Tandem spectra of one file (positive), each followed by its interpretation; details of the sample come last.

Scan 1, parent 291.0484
191.034;16(C10H7O4+) 189.055;21(C11H9O3+) 177.056;24(C10H9O3+) 171.042;20(C11H7O2+) 161.059;61(C10H9O2+) 147.043;15(C9H7O2+) 143.048;21(C10H7O+) 127.053;21(C10H7+) 121.026;24 115.054;100(C9H7+) 107.012;21 105.069;76 93.033;26(C6H5O+) 79.052;20(C6H7+) 77.037;21(C6H5+) 77.001;15 69.033;27(C4H5O+) 65.038;18(C5H5+)
ID: Ion formula probably C14H11O7+. RT = 1.7 min

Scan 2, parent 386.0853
297.036;24(C16H9O6+ (loss of C3H7NO2)) 281.042;22(C16H9O5+) 279.063;20(C17H11O4+) 269.045;75(C15H9O5+) 257.043;33(C14H9O5+) 256.099;24(C15H14NO3+) 253.048;21(C15H9O4+) 241.049;20(C14H9O4+) 215.068;17(C13H11O3+) 215.017;14(C8H7O7+) 213.052;18(C13H9O3+) 201.091;19(C13H13O2+) 180.056;23 175.075;28(C11H11O2+) 159.064;21 129.069;23(C10H9+) 70.065;15(C4H8N+) 44.048;100(C2H6N+)
ID: Ion formula probably C19H16NO8+. RT = 1.5 min

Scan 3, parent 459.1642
369.162;11(C24H21N2O2+ (loss of CH2N2O3)) 316.069;10(C18H10N3O3+) 243.111;48(C14H15N2O2+) 225.102;17(C14H13N2O+) 215.081;7(C12H11N2O2+) 213.100;7(C13H13N2O+) 199.121;8(C13H15N2+) 197.107;19(C13H13N2+) 186.222;10 185.107;100(C12H13N2+) 184.099;9 183.090;60(C12H11N2+) 182.095;32(C13H12N+) 167.060;20(C11H7N2+) 146.059;12(C9H8NO+) 73.028;12(C3H5O2+) 58.064;46(C3H8N+) 57.070;11(C4H9+)
ID: Composition C25H23N4O5+; not identified further. A better scan would help confirm this. RT = 2.6 min.
Candidates, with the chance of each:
  CC(=O)c1nc2ccccc2c(=O)n1C1CC2(OC1=O)c1ccccc1N1C(=O)C(C)(C)NC12 as [M+H]+ (0.12)
  CC(=O)c1nc2ccccc2c(=O)n1C(CC1(O)c2ccccc2N2C(=O)C(C)(C)NC21)C(=O)O as [M+H-H2O]+ (0.04)
  not listed (0.84)

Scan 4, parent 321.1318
227.068;18(C14H11O3+ (loss of C3H10O3)) 189.052;22(C11H9O3+) 187.039;24(C11H7O3+) 175.038;64(C10H7O3+) 174.031;18 173.023;14 171.079;17(C12H11O+) 163.038;19(C9H7O3+) 131.085;17(C10H11+) 107.048;14(C7H7O+) 105.069;16(C8H9+) 93.068;26(C7H9+) 91.054;18(C7H7+) 79.053;17(C6H7+) 68.996;14(C3HO2+) 67.054;21(C5H7+) 55.054;15(C4H7+) 43.017;100(C2H3O+)
ID: C17H21O6+; most likely C17H20O6 as [M+H]+. No structure assigned. A better scan would help confirm this. RT = 2.2 min.
Candidates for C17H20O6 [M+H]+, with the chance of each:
  CC(CO)C1CCC2=Cc3c(cc(CC(=O)O)oc3=O)OC2C1 (0.19)
  mycophenolic acid, COc1c(C)c2c(c(O)c1CC=C(C)CCC(=O)O)C(=O)OC2 (0.18)
  CC(=CCc1c(O)c2c(c(C)c1CO)COC2=O)CCC(=O)O (0.06)
  not listed (0.57)

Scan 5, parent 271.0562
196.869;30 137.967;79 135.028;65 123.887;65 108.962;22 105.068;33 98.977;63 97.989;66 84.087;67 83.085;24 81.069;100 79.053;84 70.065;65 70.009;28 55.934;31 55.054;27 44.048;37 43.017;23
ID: Tentative formulas, best first: C10H11N2O7+ (60% of fragment height). Small ions: 83.085 C6H11+, 70.065 C4H8N+, 55.054 C4H7+, 44.048 C2H6N+, 43.017 C2H3O+. Commonly read as 70.065 (proline immonium), though other structures fit. RT = 1.0 min

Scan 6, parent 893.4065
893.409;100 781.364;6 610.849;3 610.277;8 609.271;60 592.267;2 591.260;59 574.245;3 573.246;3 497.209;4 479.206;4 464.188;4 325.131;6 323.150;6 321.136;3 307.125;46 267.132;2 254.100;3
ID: C39H62N6NaO16+; most likely C39H62N6O16 as [M+Na]+. No structure assigned. RT = 2.2 min.
Candidates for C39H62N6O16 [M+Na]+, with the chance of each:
  CC(=O)NC(CCCN(O)C(=O)C=C(C)CCOC(=O)C(CCCN(O)C(=O)C=C(C)CCOC(=O)C(CCCN(O)C(=O)C=C(C)CCO)NC(C)=O)NC(C)=O)C(=O)O (in silico) (0.22)
  not listed (0.78)

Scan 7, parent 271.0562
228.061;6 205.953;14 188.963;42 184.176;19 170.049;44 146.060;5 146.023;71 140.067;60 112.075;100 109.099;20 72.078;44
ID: Composition C13H12NaO5+; not identified further. Another ion of the same compound would help confirm this. Some main peaks are unassigned, so the spectrum may be mixed. RT = 2.0 min

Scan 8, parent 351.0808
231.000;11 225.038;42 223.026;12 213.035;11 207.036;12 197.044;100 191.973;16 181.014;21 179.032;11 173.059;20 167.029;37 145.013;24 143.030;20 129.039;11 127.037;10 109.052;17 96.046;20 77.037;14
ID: Tentative formulas, best first: C15H15N2O8+ (92% of fragment height). If right, neutral C15H14N2O8, [M+H]+. Under C15H15N2O8+: fragment formulas: 225.038 C10H9O6+, 213.035 C4H9N2O8+, 197.044 C9H9O5+, 181.014 C8H5O5+, 179.032 C9H7O4+, 173.059 C11H9O2+, 167.029 C3H7N2O6+, 145.013 C5H5O5+, 127.037 C6H7O3+, 96.046 C5H6NO+, 77.037 C6H5+. RT = 2.0 min

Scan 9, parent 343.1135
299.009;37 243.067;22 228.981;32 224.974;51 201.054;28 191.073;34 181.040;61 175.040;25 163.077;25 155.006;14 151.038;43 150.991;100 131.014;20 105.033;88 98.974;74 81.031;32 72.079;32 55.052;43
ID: Composition C17H20NaO6+; not identified further. Another ion of the same compound would help confirm this. Some main peaks are unassigned, so the spectrum may be mixed. RT = 2.2 min

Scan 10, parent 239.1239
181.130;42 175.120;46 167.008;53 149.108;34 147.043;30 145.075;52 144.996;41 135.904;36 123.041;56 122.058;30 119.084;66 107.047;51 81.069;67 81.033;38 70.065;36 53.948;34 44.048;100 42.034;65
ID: Small ions: 70.065 C4H8N+, 44.048 C2H6N+, 42.034 C2H4N+. Commonly read as 70.065 (proline immonium), though other structures fit. RT = 1.3 min

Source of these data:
Sample origin: Penicillium atrosanguineum
Mass spectrometer: 6545 Q-TOF LC/MS
Study design: Wild type Penicillium species were grown on different media to find what triggers production of the pigment phoenicin. Runs cover several media for P. atrosanguineum, and CY30 versus CY90 media for four species.
This injection: strain: 34669; genotype: wild type; time: 11 days; extract: methanol 1:1; medium: YES
Data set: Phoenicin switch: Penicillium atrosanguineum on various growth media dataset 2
